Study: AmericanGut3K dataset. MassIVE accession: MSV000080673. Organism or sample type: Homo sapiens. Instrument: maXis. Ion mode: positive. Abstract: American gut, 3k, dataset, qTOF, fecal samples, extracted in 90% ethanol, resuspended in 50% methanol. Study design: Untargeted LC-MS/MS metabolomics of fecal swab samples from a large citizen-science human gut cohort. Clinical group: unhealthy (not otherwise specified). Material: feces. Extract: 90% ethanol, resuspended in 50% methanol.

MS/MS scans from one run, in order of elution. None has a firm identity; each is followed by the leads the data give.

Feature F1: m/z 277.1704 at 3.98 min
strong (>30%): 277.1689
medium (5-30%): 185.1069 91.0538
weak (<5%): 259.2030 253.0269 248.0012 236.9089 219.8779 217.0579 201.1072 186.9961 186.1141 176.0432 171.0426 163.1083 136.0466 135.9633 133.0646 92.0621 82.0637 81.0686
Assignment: Ion formula probably C19H21N2+.

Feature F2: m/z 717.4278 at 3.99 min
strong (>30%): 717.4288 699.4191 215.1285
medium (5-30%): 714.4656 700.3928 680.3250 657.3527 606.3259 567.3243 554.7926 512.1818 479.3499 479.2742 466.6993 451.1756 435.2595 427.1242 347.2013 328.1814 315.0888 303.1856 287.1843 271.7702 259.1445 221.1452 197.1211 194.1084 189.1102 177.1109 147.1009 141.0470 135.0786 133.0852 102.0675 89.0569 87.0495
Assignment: Likely formula C33H64O16 ([M+H]+, ion C33H65O16+). A better scan would help confirm this.
Assigned peaks: 133.0852 = C6H13O3+ | 147.1009 = C7H15O3+ | 215.1285 = C11H19O4+ | 287.1843 = C15H27O5+ | 347.2013 = C24H27O2+ | 435.2595 = C21H39O9+ | 699.4191 = C33H63O15+ | 717.4288 = C33H65O16+ (precursor)
Possible structures for C33H64O16 [M+H]+ (probability): O=C(O)CCCCCCCC(=O)OCCOCCOCCOCCOCCOCCOCCOCCOCCOCCOCCOCCO (in silico) (7%) | O=C(CCCCCCCC(=O)OCCOCCOCCOCCOCCOCCO)OCCOCCOCCOCCOCCOCCO (in silico) (3%) | something else (90%)

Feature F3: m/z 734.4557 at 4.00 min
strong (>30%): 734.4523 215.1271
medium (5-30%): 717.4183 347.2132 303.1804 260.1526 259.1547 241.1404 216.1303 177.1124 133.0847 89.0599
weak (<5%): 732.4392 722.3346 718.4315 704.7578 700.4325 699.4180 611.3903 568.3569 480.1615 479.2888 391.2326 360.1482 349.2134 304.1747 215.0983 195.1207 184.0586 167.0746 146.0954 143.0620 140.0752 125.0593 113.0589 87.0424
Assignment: Likely formula C33H64O16 ([M+NH4]+, ion C33H68NO16+).
Assigned peaks: 89.0599 = C4H9O2+ | 133.0847 = C6H13O3+ | 215.1271 = C11H19O4+ | 259.1547 = C13H23O5+ | 303.1804 = C15H27O6+ | 391.2326 = C19H35O8+ | 734.4523 = C33H68NO16+ (precursor)

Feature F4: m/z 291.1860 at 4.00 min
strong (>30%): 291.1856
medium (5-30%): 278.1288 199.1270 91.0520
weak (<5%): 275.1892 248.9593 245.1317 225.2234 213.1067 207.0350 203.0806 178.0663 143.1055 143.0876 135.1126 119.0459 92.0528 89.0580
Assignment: Ion formula probably C20H23N2+. A better scan would help confirm this.

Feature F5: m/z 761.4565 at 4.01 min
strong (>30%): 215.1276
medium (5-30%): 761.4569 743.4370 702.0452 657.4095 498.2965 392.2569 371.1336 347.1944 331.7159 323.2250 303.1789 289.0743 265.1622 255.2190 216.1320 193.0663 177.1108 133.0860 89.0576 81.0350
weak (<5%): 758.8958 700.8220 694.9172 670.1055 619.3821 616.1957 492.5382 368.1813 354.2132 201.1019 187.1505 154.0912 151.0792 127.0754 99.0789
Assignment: Likely formula C35H68O17 ([M+H]+, ion C35H69O17+). A better scan would help confirm this.
Assigned peaks: 127.0754 = C7H11O2+ | 133.0860 = C6H13O3+ | 215.1276 = C11H19O4+ | 289.0743 = C8H17O11+ | 303.1789 = C15H27O6+ | 371.1336 = C17H23O9+ | 743.4370 = C35H67O16+ | 761.4569 = C35H69O17+ (precursor)
Possible structures for C35H68O17 [M+H]+ (probability): O=C(O)CCCCCCCC(=O)OCCOCCOCCOCCOCCOCCOCCOCCOCCOCCOCCOCCOCCO (in silico) (15%) | something else (85%)

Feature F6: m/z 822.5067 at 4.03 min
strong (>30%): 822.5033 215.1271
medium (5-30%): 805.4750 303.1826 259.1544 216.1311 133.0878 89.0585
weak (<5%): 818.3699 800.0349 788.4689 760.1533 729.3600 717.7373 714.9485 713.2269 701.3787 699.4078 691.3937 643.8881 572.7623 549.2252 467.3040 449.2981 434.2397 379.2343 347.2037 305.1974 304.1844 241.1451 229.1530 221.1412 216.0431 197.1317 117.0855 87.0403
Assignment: Likely formula C37H72O18 ([M+NH4]+, ion C37H76NO18+).
Assigned peaks: 89.0585 = C4H9O2+ | 215.1271 = C11H19O4+ | 259.1544 = C13H23O5+ | 303.1826 = C18H25NO3+• | 805.4750 = C37H73O18+ | 822.5033 = C37H76NO18+ (precursor)
Possible structures for C37H72O18 [M+NH4]+ (probability): O=C(O)CCCCCCCC(=O)OCCOCCOCCOCCOCCOCCOCCOCCOCCOCCOCCOCCOCCOCCO (in silico) (19%) | something else (81%)

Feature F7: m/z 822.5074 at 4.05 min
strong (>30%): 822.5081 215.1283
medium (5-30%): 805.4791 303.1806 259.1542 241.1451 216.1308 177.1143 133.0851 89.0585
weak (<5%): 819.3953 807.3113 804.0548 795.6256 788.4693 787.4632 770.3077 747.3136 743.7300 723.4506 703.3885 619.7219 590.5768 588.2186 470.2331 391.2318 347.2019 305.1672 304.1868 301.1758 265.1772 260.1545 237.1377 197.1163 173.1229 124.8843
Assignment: Likely formula C37H72O18 ([M+NH4]+, ion C37H76NO18+).
Assigned peaks: 89.0585 = C4H9O2+ | 133.0851 = C6H13O3+ | 197.1163 = C11H17O3+ | 215.1283 = C11H19O4+ | 259.1542 = C13H23O5+ | 303.1806 = C15H27O6+ | 347.2019 = C24H27O2+ | 787.4632 = C37H71O17+ | 805.4791 = C37H73O18+ | 822.5081 = C37H76NO18+ (precursor)
Possible structures for C37H72O18 [M+NH4]+ (probability): O=C(O)CCCCCCCC(=O)OCCOCCOCCOCCOCCOCCOCCOCCOCCOCCOCCOCCOCCOCCO (in silico) (19%) | something else (81%)

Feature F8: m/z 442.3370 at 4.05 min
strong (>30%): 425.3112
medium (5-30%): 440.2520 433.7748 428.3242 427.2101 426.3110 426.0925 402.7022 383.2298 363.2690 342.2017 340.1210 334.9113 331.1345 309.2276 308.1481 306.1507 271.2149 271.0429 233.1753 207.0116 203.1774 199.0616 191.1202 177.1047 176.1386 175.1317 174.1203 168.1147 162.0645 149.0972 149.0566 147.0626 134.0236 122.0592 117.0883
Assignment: [M+NH4]+ of C21H44O8; a weak lead is PPG (7), CC(O)COC(C)COC(C)COC(C)COC(C)COC(C)COC(C)CO or something close to it. A better scan would help confirm this.
Assigned peaks: 175.1317 = C9H19O3+ | 233.1753 = C12H25O4+ | 309.2276 = C15H33O6+ | 425.3112 = C21H45O8+
Possible structures for C21H44O8 [M+NH4]+ (probability): PPG (7), CC(O)COC(C)COC(C)COC(C)COC(C)COC(C)COC(C)CO (37%) | CC(O)COCC(C)OCC(C)OCC(C)OCC(C)OCC(C)OCC(C)O (5%) | something else (58%)
